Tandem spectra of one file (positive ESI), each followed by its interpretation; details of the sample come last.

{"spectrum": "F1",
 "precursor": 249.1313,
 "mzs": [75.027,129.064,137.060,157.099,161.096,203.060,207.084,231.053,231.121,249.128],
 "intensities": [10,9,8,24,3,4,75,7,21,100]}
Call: Losses from the precursor: H2O to 231.121, C3H6 to 207.084. No confident formula. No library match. Observed at 823 s.

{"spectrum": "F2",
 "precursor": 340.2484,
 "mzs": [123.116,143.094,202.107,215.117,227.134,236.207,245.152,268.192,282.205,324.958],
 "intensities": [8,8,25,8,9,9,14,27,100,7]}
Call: Tentative composition C19H34NO4+. Observed at 825 s.
Fragment ions: 123.116 C9H15+; 202.107 C9H16NO4+ (loss of C10H18); 245.152 C16H21O2+ (loss of C3H13NO2); 268.192 C15H26NO3+ (loss of C4H8O); 282.205 C16H28NO3+ (loss of C3H6O)
Candidates for C19H33NO4 [M+H]+, with the chance of each: CCCCN(CCCC)C(=O)C1CC(=O)OC12CCOC(C)(C)C2 0.21; something else 0.79

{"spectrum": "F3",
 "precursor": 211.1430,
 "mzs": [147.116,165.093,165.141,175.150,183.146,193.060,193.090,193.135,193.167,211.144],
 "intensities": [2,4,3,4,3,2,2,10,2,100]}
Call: No confident formula. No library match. Observed at 824 s.

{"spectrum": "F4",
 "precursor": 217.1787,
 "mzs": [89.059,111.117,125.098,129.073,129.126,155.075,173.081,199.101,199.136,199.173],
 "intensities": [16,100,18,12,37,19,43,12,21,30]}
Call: Ion C12H25O3+, likely [M+H]+ of C12H24O3; structure open. Observed at 824 s.

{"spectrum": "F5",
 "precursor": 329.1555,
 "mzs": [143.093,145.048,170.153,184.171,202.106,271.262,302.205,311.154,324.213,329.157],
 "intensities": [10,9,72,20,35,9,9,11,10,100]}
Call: Tentative composition C14H26NaO7+. This ion alone may not settle the call. Observed at 825 s.

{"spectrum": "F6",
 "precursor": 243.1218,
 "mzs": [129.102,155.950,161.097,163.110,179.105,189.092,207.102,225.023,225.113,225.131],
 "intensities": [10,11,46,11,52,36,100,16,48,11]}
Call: Tentative composition C12H19O5+. Observed at 822 s.
Fragment ions: 161.097 C11H13O+ (loss of CH6O4); 179.105 C11H15O2+ (loss of CH2O2 + H2O); 189.092 C12H13O2+ (loss of 3 H2O); 207.102 C12H15O3+ (loss of 2 H2O); 225.113 C12H17O4+ (loss of H2O)

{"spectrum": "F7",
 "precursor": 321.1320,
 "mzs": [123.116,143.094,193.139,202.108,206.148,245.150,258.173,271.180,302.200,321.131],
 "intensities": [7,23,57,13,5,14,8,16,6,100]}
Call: Composition C15H22NaO6+; not identified further. This ion alone may not settle the call. Observed at 827 s.

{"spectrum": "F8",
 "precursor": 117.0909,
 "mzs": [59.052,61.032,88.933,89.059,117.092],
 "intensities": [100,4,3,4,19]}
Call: Composition C6H13O2+; not identified further. Some main peaks are unassigned, so the spectrum may be mixed. Observed at 826 s.

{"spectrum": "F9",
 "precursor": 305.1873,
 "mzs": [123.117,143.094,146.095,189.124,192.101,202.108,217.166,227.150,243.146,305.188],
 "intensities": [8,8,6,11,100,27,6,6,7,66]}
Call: Formula candidates: C17H25N2O3+ (60% of fragment height). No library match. Observed at 826 s.

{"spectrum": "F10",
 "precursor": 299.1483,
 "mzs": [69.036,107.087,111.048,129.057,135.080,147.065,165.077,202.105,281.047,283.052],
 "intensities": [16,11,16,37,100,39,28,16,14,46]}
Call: Ion C15H23O6+, likely [M+H]+ of C15H22O6; structure open. This scan alone may not settle the call. Observed at 827 s.
Fragment ions: 135.080 C9H11O+ (loss of C6H12O5); 147.065 C6H11O4+ (loss of C9H12O2); 165.077 C6H13O5+ (loss of C9H10O)
Candidates for C15H22O6 [M+H]+, with the chance of each: Cc1ccc(C2OCC(O)C(C(O)C(O)CO)O2)cc1C 0.14; Cc1ccc(C2OC(CO)C(O)C(C(O)CO)O2)cc1C 0.07; Cc1ccc(C2OCC(O)C(C(O)C(O)CO)O2)c(C)c1 0.05; something else 0.74

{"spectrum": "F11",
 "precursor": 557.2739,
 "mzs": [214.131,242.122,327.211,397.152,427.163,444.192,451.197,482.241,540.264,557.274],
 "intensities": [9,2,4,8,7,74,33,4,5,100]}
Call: Tentative composition C24H41N6O7S+. Observed at 824 s.
Fragment ions: 214.131 C8H16N5O2+; 427.163 C18H27N4O6S+ (loss of C6H14N2O); 482.241 C22H36N5O5S+ (loss of C2H5NO2); 557.274 C24H41N6O7S+ (precursor)

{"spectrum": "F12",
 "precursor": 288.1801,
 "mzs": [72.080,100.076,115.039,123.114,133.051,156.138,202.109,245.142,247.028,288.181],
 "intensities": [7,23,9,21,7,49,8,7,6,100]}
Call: Ion C14H26NO5+, likely [M+H]+ of C14H25NO5; structure open. Observed at 825 s.
Fragment ions: 72.080 C4H10N+; 100.076 C5H10NO+ (loss of C9H16O4); 115.039 C5H7O3+ (loss of C9H19NO2); 133.051 C5H9O4+ (loss of C9H17NO); 156.138 C9H18NO+ (loss of C5H8O4); 202.109 C9H16NO4+ (loss of C5H10O); 288.181 C14H26NO5+ (precursor)
Candidates for C14H25NO5 [M+H]+, with the chance of each: COC(=O)CCC(=O)OC1CC(C)(C)N(O)C(C)(C)C1 0.08; CC1(C)CC(OC(=O)CCCC(=O)O)CC(C)(C)N1O (in silico) 0.08; CC(CC(=O)O)C(=O)OC1CC(C)(C)N(O)C(C)(C)C1 0.07; something else 0.77

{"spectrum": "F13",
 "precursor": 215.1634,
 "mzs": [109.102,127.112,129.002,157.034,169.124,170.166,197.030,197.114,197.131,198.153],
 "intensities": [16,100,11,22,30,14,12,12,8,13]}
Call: Formula candidates: C12H23O3+ (40% of fragment height). The first would be C12H22O3 as [M+H]+. Under C12H23O3+: fragments: 169.124 C10H17O2+, 127.112 C8H15O+, 109.102 C8H13+. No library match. Observed at 826 s.

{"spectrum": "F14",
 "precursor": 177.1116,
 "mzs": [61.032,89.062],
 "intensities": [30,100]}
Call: Tentative composition C8H17O4+. Possibly formed in the source. Some main peaks are unassigned, so the spectrum may be mixed. Observed at 824 s.

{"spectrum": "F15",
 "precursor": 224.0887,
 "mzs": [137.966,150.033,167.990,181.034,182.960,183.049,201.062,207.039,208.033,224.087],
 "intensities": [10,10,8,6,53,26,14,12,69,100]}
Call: Composition C9H15NNaO4+; not identified further. This ion alone may not settle the call. Observed at 824 s.

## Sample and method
Organism or sample type: Aspergillus sydowii
MS platform: TripleTOF 5600
Treatment: 1 M NaCl (optimal)
Time: 4 days
Method: TripleTOF 5600+ positive, Phenyl-Hexyl nanoLC
Material: culture supernatant
Strain: EXF-12860
Title: Untargeted Metabolomics of cell-free extracts from Aspergillus sydowii grown under low- and high-salt conditions
Repository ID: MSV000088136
